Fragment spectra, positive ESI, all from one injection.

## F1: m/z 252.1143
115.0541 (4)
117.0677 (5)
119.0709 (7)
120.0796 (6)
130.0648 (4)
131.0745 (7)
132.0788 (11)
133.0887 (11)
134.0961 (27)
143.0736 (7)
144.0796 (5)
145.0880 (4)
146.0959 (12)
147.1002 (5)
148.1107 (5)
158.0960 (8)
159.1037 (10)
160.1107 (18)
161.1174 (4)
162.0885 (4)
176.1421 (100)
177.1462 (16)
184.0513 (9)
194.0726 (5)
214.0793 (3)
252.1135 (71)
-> Tentative formulas, best first: C14H19ClNO+ (83% of fragment height). It comes off at 14.2 min.

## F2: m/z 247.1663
107.0606 (7) = C6H7N2+
124.0876 (100) = C6H10N3+
125.0889 (6)
148.0863 (30) = C8H10N3+
165.1125 (10) = C8H13N4+
189.1125 (7) = C10H13N4+
-> Ion formula probably C12H19N6+. Estimated probability 0.74. It comes off at 14.2 min.

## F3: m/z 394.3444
134.0954 (18) = C9H12N+
135.0987 (3)
322.2515 (16) = C23H32N+
323.2587 (14)
324.2621 (4)
394.3456 (100) = C28H44N+ precursor
-> [M+H]+ of C28H43N, probably DODPA, CC(C)(C)CC(C)(C)c1ccc(Nc2ccc(C(C)(C)CC(C)(C)C)cc2)cc1. Estimated probability 0.71. It comes off at 12.0 min.
Ranked candidates for C28H43N [M+H]+: 0.71 DODPA, CC(C)(C)CC(C)(C)c1ccc(Nc2ccc(C(C)(C)CC(C)(C)C)cc2)cc1; 0.12 CCCCCC(C)(C)c1ccc(Nc2ccc(C(C)(C)CCCCC)cc2)cc1; 0.04 CCC(C)(C)C(C)(C)c1ccc(Nc2ccc(C(C)(C)C(C)(C)CC)cc2)cc1; 0.13 none of these

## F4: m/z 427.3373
309.2737 (5) = C18H38NaO2+
339.3235 (17) = C22H43O2+
427.3370 (100) = C23H48NaO5+ precursor
-> [M+Na]+ of C23H48O5; a weak lead is 2-[2-[2-(2-pentadecoxyethoxy)ethoxy]ethoxy]ethanol, CCCCCCCCCCCCCCCOCCOCCOCCOCCO or something close to it. Another ion of the same compound would help confirm this. Estimated probability 0.58. It comes off at 10.0 min.

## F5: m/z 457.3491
339.3239 (67) = C22H43O2+
340.3279 (19)
341.3304 (3)
455.3254 (4)
457.3489 (100) = C24H50NaO6+ precursor
-> C24H50NaO6+; most likely C24H50O6 as [M+Na]+. No structure assigned. Another ion of the same compound would help confirm this. Estimated probability 0.70. It comes off at 9.7 min.

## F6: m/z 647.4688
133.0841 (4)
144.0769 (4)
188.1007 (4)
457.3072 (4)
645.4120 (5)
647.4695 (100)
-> Ion formula probably C33H68NaO10+. A better scan would help confirm this. It comes off at 9.9 min.

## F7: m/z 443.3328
311.2934 (100) = C20H39O2+
312.2969 (22)
325.3076 (20) = C21H41O2+
443.3341 (29) = C23H48NaO6+ precursor
-> C23H48NaO6+; most likely C23H48O6 as [M+Na]+. No structure assigned. Another ion of the same compound would help confirm this. Estimated probability 0.87. It comes off at 9.4 min.

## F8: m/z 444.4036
311.2934 (100) = C20H39O2+
312.2961 (21)
313.2978 (3)
444.4030 (10) = C26H54NO4+ precursor
-> Ion formula probably C26H54NO4+. Estimated probability 0.68. It comes off at 9.4 min.
Ranked candidates for C26H54NO4 [M]+: 0.11 CCCCCCCCCCCCCCCCCC(=O)OCC[N+](C)(C)CCOCCO (in silico); 0.89 none of these

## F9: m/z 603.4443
133.0855 (3)
144.0755 (3)
166.0883 (1)
177.1100 (2)
188.1022 (1)
311.2937 (1) = C20H39O2+
377.2124 (1) = C16H34NaO8+
441.3314 (2)
601.3965 (1)
603.4432 (100) = C31H64NaO9+ precursor
-> C31H64NaO9+; most likely C31H64O9 as [M+Na]+. No structure assigned. A better scan would help confirm this. Estimated probability 0.77. It comes off at 10.0 min.
Ranked candidates for C31H64O9 [M+Na]+: 0.12 CCCCCCCCCCCCCOCCOCCOCCOCCOCCOCCOCCOCCOCC; 0.04 CCCCCCCCCCCCCCCOCCOCCOCCOCCOCCOCCOCCOCCO; 0.03 CCCCCCCCCCCCOCC(C)OCC(C)OCC(C)OCCOCCOCCOCCOCCO; 0.81 none of these

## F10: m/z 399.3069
311.2930 (79) = C20H39O2+
312.2958 (16)
399.3056 (100) = C21H44NaO5+ precursor
-> [M+Na]+ of C21H44O5; a weak lead is 2-[2-[2-(2-tridecan-7-yloxyethoxy)ethoxy]ethoxy]ethanol, CCCCCCC(CCCCCC)OCCOCCOCCOCCO or something close to it. Another ion of the same compound would help confirm this. Estimated probability 0.51. It comes off at 9.2 min.

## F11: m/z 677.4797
133.0838 (5)
283.2623 (10) = C18H35O2+
677.4785 (100) = C34H70NaO11+ precursor
-> [M+Na]+ of C34H70O11; a weak lead is CCCCCCCCCCCCCCOCCOCCOCCOCCOCCOCCOCCOCCOCCOCCO or something close to it. Another ion of the same compound would help confirm this. Estimated probability 0.51. It comes off at 9.5 min.

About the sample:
Organism listed for the study: Homo sapiens
Mass spectrometer: maXis
Preparation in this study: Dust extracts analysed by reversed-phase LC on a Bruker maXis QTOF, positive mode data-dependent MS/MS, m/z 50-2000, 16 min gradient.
Health: no asthma
Material: child mattress dust
Data set: Mattress Dust
Repository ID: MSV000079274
